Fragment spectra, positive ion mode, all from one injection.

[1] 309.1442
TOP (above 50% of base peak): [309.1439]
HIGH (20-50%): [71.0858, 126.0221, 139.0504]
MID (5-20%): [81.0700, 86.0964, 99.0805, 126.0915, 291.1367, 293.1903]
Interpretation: Likely formula C15H20N2O5 ([M+H]+, ion C15H21N2O5+). This scan alone may not settle the call. Confidence 0.87. RT = 162 s.
Peak formulas, by exact mass: m/z 71.0858 C5H11+ | m/z 81.0700 C6H9+ | m/z 86.0964 C5H12N+ | m/z 99.0805 C6H11O+ | m/z 126.0915 C7H12NO+ | m/z 139.0504 C6H7N2O2+ | m/z 309.1439 C15H21N2O5+ precursor

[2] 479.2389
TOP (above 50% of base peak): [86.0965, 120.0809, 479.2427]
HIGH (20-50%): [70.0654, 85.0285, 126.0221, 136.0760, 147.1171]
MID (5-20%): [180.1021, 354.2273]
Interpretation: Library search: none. Candidate ion formulas, none certain: C24H35N2O8+ (89% of fragment height). By mass alone: 147.1171 C11H15+, 136.0760 C8H10NO+, 120.0809 C8H10N+, 86.0965 C5H12N+, 85.0285 C4H5O2+, 70.0654 C4H8N+. Often a marker: 136.0760 (tyrosine immonium), 120.0809 (phenylalanine immonium), 86.0965 (leucine or isoleucine immonium); isomers are possible. RT = 162 s

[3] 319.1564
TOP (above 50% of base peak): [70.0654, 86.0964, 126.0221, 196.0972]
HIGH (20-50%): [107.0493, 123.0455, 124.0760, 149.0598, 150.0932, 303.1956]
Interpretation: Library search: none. Formula: undetermined. By mass alone: 124.0760 C7H10NO+, 86.0964 C5H12N+, 70.0654 C4H8N+. Often a marker: 86.0964 (leucine or isoleucine immonium), 70.0654 (proline immonium); isomers are possible. RT = 162 s

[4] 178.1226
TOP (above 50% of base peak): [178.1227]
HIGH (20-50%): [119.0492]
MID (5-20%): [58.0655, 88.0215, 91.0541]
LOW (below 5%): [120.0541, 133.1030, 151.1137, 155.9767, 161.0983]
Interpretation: Likely formula C11H15NO ([M+H]+, ion C11H16NO+). This scan alone may not settle the call. Confidence 0.90. RT = 163 s.
Peak formulas, by exact mass: m/z 58.0655 C3H8N+ | m/z 91.0541 C7H7+ loss of C4H9NO | m/z 119.0492 C8H7O+ loss of C3H9N | m/z 178.1227 C11H16NO+ precursor

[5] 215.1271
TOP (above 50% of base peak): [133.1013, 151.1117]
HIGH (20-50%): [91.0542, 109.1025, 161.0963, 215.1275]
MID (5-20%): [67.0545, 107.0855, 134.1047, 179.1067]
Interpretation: A weak lead: FA 11:2;O2, C11H18O4, [M+H]+. Confidence 0.65. RT = 166 s.
Peak formulas, by exact mass: m/z 67.0545 C5H7+ | m/z 91.0542 C7H7+ | m/z 107.0855 C8H11+ | m/z 133.1013 C10H13+ loss of CH6O4 | m/z 151.1117 C10H15O+ loss of CH2O2 + H2O | m/z 161.0963 C11H13O+ loss of 3 H2O | m/z 179.1067 C11H15O2+ loss of 2 H2O | m/z 215.1275 C11H19O4+ precursor

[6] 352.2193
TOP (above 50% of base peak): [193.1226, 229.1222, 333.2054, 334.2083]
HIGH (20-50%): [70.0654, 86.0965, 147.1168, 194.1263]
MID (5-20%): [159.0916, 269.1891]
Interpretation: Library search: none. Formula: undetermined. Neutral losses: H2O to 334.2083. By mass alone: 147.1168 C11H15+, 86.0965 C5H12N+, 70.0654 C4H8N+. Often a marker: 86.0965 (leucine or isoleucine immonium), 70.0654 (proline immonium); isomers are possible. RT = 167 s

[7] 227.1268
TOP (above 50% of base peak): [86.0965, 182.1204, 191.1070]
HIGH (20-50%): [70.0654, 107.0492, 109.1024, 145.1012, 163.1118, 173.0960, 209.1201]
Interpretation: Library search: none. Formula: undetermined. Neutral losses: 2 H2O to 191.1070, 3 H2O to 173.0960, CH2O2 + H2O to 163.1118. By mass alone: 86.0965 C5H12N+, 70.0654 C4H8N+. Often a marker: 86.0965 (leucine or isoleucine immonium), 70.0654 (proline immonium); isomers are possible. RT = 167 s

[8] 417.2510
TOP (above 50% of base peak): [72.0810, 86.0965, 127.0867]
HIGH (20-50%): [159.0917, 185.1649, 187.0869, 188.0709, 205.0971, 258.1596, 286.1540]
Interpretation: [M+H]+ of C22H32N4O4; a weak lead is CC(C)CC(NC(=O)C(N)C(C)C)C(=O)NC(Cc1c[nH]c2ccccc12)C(=O)O or something close to it. Class: Polypeptides. Confidence 0.52. RT = 169 s.
Peak formulas, by exact mass: m/z 72.0810 C4H10N+ | m/z 86.0965 C5H12N+ | m/z 127.0867 C6H11N2O+ | m/z 159.0917 C10H11N2+ | m/z 185.1649 C10H21N2O+ | m/z 187.0869 C11H11N2O+ | m/z 188.0709 C11H10NO2+ | m/z 205.0971 C11H13N2O2+ | m/z 258.1596 C15H20N3O+ | m/z 286.1540 C16H20N3O2+
Ranked candidates for C22H32N4O4 [M+H]+: CC(C)CC(NC(=O)C(N)C(C)C)C(=O)NC(Cc1c[nH]c2ccccc12)C(=O)O: 0.14 | CCC(C)C(NC(=O)C(N)C(C)C)C(=O)NC(Cc1c[nH]c2ccccc12)C(=O)O: 0.05 | other: 0.81

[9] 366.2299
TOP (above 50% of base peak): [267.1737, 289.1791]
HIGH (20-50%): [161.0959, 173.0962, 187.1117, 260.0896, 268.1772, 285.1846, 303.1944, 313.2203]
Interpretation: Tentative composition C20H32NO5+. Another ion of the same compound would help confirm this. Confidence 0.65. RT = 170 s.
Peak formulas, by exact mass: m/z 161.0959 C11H13O+ | m/z 173.0962 C12H13O+ | m/z 187.1117 C13H15O+ | m/z 267.1737 C19H23O+ loss of CH9NO4 | m/z 285.1846 C19H25O2+ loss of CH7NO3 | m/z 289.1791 C18H25O3+ loss of C2H7NO2 | m/z 303.1944 C19H27O3+ loss of CH5NO2

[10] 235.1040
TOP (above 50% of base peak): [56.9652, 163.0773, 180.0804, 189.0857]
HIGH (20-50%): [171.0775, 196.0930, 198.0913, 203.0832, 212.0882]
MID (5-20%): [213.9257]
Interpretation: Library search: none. Formula: undetermined. RT = 172 s

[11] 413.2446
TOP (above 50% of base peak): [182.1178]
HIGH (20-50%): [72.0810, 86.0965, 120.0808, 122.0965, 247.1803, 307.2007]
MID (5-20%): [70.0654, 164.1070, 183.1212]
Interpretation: Tentative composition C24H33N2O4+. This scan alone may not settle the call. Confidence 0.75. RT = 172 s.
Peak formulas, by exact mass: m/z 70.0654 C4H8N+ | m/z 72.0810 C4H10N+ | m/z 86.0965 C5H12N+ | m/z 120.0808 C8H10N+ | m/z 122.0965 C8H12N+ | m/z 164.1070 C10H14NO+ | m/z 182.1178 C10H16NO2+ | m/z 247.1803 C15H23N2O+ | m/z 307.2007 C17H27N2O3+

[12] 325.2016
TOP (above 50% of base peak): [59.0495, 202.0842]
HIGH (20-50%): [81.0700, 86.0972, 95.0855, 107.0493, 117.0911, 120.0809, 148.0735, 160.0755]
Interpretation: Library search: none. Candidate ion formulas, none certain: C19H25N4O+ (68% of fragment height). By mass alone: 120.0809 C8H10N+, 95.0855 C7H11+, 86.0972 C5H12N+, 81.0700 C6H9+, 59.0495 C3H7O+. Often a marker: 120.0809 (phenylalanine immonium), 86.0972 (leucine or isoleucine immonium); isomers are possible. RT = 172 s

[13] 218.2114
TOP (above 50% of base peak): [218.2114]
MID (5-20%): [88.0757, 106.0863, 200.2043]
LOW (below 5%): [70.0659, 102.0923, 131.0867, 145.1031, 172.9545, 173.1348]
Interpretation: The ion is C12H28NO2+. Confidence 0.99. RT = 173 s.
Peak formulas, by exact mass: m/z 70.0659 C4H8N+ | m/z 88.0757 C4H10NO+ | m/z 102.0923 C5H12NO+ | m/z 106.0863 C4H12NO2+ | m/z 218.2114 C12H28NO2+ precursor
Ranked candidates: Dodecanoic acid, CCCCCCCCCCCC(=O)O as [M+NH4]+: 0.30 | 2-[2-hydroxyethyl(octyl)amino]ethanol, CCCCCCCCN(CCO)CCO as [M+H]+: 0.30 | other: 0.40

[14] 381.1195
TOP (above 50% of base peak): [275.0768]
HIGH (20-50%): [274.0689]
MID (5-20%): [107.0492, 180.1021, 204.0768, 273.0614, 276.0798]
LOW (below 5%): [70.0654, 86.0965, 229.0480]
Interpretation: Tentative composition C19H17N4O5+. Confidence 0.66. RT = 173 s.
Peak formulas, by exact mass: m/z 107.0492 C7H7O+ | m/z 204.0768 C10H10N3O2+ | m/z 273.0614 C12H9N4O4+ | m/z 274.0689 C12H10N4O4+• | m/z 275.0768 C12H11N4O4+

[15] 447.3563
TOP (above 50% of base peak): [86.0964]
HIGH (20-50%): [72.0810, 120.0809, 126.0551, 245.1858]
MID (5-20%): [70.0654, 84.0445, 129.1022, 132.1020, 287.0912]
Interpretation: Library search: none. Candidate ion formulas, none certain: C27H47N2O3+ (80% of fragment height). By mass alone: 120.0809 C8H10N+, 86.0964 C5H12N+, 84.0445 C4H6NO+, 72.0810 C4H10N+, 70.0654 C4H8N+. Often a marker: 120.0809 (phenylalanine immonium), 86.0964 (leucine or isoleucine immonium), 84.0445 (glutamate or glutamine fragment); isomers are possible. RT = 174 s

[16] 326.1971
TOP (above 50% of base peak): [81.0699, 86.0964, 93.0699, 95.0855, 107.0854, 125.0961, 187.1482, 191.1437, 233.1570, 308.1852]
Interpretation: The ion is C17H28NO5+. Confidence 0.98. RT = 180 s.
Peak formulas, by exact mass: m/z 81.0699 C6H9+ | m/z 86.0964 C5H12N+ | m/z 93.0699 C7H9+ | m/z 95.0855 C7H11+ | m/z 107.0854 C8H11+ | m/z 125.0961 C8H13O+ | m/z 187.1482 C14H19+ | m/z 191.1437 C13H19O+ | m/z 308.1852 C17H26NO4+ loss of H2O

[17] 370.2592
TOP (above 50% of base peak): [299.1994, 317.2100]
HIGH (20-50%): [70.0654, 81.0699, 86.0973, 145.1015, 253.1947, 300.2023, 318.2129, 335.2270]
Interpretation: Tentative composition C20H36NO5+. Another ion of the same compound would help confirm this. Confidence 0.85. RT = 182 s.
Peak formulas, by exact mass: m/z 81.0699 C6H9+ | m/z 145.1015 C11H13+ | m/z 253.1947 C19H25+ | m/z 299.1994 C20H27O2+ loss of H9NO3 | m/z 317.2100 C20H29O3+ loss of 2 H2O + NH3

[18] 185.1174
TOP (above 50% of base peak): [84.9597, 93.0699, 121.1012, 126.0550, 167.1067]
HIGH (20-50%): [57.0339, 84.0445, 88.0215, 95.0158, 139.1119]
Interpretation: Likely formula C10H16O3 ([M+H]+, ion C10H17O3+). Much of the strong signal is not assigned to this ion. RT = 182 s

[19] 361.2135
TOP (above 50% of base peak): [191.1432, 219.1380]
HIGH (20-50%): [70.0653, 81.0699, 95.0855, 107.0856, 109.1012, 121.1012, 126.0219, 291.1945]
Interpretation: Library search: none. Candidate ion formulas, none certain: C20H29N2O4+ (96% of fragment height). By mass alone: 121.1012 C9H13+, 109.1012 C8H13+, 107.0856 C8H11+, 95.0855 C7H11+, 81.0699 C6H9+, 70.0653 C4H8N+. Often a marker: 70.0653 (proline immonium); isomers are possible. RT = 182 s

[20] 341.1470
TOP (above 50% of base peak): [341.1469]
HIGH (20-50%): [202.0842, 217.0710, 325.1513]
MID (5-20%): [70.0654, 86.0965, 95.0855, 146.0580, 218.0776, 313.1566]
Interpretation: Tentative composition C17H22N2NaO4+. This scan alone may not settle the call. Confidence 0.74. RT = 183 s.
Peak formulas, by exact mass: m/z 70.0654 C4H8N+ | m/z 86.0965 C5H12N+ | m/z 95.0855 C7H11+ | m/z 146.0580 C7H9NNaO+ | m/z 202.0842 C10H13NNaO2+ | m/z 217.0710 C10H12NNaO3+• | m/z 218.0776 C10H13NNaO3+ | m/z 341.1469 C17H22N2NaO4+ precursor

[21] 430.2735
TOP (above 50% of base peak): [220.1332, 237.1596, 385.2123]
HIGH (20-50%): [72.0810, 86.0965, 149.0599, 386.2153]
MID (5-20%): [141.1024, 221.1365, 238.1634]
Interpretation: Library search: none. Formula: undetermined. By mass alone: 86.0965 C5H12N+, 72.0810 C4H10N+. Often a marker: 86.0965 (leucine or isoleucine immonium); isomers are possible. RT = 183 s

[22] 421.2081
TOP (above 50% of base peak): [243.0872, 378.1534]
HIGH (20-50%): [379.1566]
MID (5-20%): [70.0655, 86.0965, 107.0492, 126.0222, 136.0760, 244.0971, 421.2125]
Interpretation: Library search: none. Formula: undetermined. By mass alone: 136.0760 C8H10NO+, 86.0965 C5H12N+, 70.0655 C4H8N+. Often a marker: 86.0965 (leucine or isoleucine immonium); isomers are possible. RT = 187 s

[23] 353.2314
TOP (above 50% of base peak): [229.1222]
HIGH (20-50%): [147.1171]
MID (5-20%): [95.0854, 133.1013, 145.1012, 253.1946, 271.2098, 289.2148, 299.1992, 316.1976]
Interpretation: Likely formula C20H32O5 ([M+H]+, ion C20H33O5+). RT = 187 s

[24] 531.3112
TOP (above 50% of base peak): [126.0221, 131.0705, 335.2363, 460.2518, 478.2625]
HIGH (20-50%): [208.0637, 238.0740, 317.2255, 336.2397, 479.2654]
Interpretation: [M+NH4]+ of C26H43NO7S; a weak lead is 7-oxo-taurodeoxycholate, CC(CCC(=O)NCCS(=O)(=O)O)C1CCC2C3C(=O)CC4CC(O)CCC4(C)C3CC(O)C12C or something close to it. Class: Steroids and steroid derivatives. Confidence 0.50. RT = 188 s.
Peak formulas, by exact mass: m/z 126.0221 C2H8NO3S+ | m/z 131.0705 C6H11O3+ | m/z 208.0637 C7H14NO4S+ | m/z 238.0740 C8H16NO5S+ | m/z 460.2518 C26H38NO4S+ loss of H9NO3 | m/z 478.2625 C26H40NO5S+ loss of 2 H2O + NH3
Ranked candidates for C26H43NO7S [M+NH4]+: 7-oxo-taurodeoxycholate, CC(CCC(=O)NCCS(=O)(=O)O)C1CCC2C3C(=O)CC4CC(O)CCC4(C)C3CC(O)C12C: 0.39 | other: 0.61

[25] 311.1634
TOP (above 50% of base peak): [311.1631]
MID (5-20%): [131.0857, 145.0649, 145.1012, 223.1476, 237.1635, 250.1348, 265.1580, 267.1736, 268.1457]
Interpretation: Tentative composition C20H23O3+. This scan alone may not settle the call. Confidence 0.73. RT = 191 s.
Peak formulas, by exact mass: m/z 131.0857 C10H11+ | m/z 145.0649 C10H9O+ | m/z 145.1012 C11H13+ | m/z 223.1476 C17H19+ loss of C3H4O3 | m/z 237.1635 C18H21+ loss of C2H2O3 | m/z 250.1348 C18H18O+• | m/z 265.1580 C19H21O+ loss of CH2O2 | m/z 267.1736 C19H23O+ loss of CO2 | m/z 268.1457 C18H20O2+• | m/z 311.1631 C20H23O3+ precursor

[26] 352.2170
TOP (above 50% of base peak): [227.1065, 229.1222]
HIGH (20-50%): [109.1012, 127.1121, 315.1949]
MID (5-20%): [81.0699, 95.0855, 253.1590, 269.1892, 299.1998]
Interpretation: Tentative composition C16H34NO5S+. This scan alone may not settle the call. Much of the strong signal is not assigned to this ion. RT = 192 s

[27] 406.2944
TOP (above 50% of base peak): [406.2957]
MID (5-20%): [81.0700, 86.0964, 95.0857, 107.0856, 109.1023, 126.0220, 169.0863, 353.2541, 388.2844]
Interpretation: The ion is C24H40NO4+. This scan alone may not settle the call. RT = 193 s

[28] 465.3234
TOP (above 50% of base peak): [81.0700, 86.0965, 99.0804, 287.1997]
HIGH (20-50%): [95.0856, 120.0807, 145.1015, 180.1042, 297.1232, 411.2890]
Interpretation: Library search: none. Formula: undetermined. By mass alone: 145.1015 C11H13+, 120.0807 C8H10N+, 95.0856 C7H11+, 86.0965 C5H12N+, 81.0700 C6H9+. Often a marker: 120.0807 (phenylalanine immonium), 86.0965 (leucine or isoleucine immonium); isomers are possible. RT = 194 s

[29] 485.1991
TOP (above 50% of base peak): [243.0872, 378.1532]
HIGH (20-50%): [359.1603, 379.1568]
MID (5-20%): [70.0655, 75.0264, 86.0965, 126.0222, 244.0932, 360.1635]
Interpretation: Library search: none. Formula: undetermined. By mass alone: 86.0965 C5H12N+, 70.0655 C4H8N+. RT = 194 s

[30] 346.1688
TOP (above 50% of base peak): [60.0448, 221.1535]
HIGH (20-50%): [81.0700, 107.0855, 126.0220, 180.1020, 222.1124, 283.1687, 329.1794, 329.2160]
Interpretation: Tentative composition C16H28NO5S+. This scan alone may not settle the call. Confidence 0.58. RT = 197 s.
Peak formulas, by exact mass: m/z 60.0448 C2H6NO+ | m/z 81.0700 C6H9+ | m/z 107.0855 C8H11+ | m/z 126.0220 C2H8NO3S+ | m/z 180.1020 C10H14NO2+ | m/z 221.1535 C14H21O2+ | m/z 222.1124 C12H16NO3+

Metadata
Species: Mus musculus
MS platform: Q-Exactive
Preparation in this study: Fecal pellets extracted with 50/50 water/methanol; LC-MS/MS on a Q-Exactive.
Genotype: LDLR knockout
Treatment: room air control
Time: collection 3
Medium: high-fat diet
Cage: 3
Extract: 50/50 water/methanol
Material: feces
Dose: 8 weeks
Latitude and longitude as deposited: 32.84 N, 117.26 W
Setting: On counter
Title: Mouse Fecal Metabolites
MassIVE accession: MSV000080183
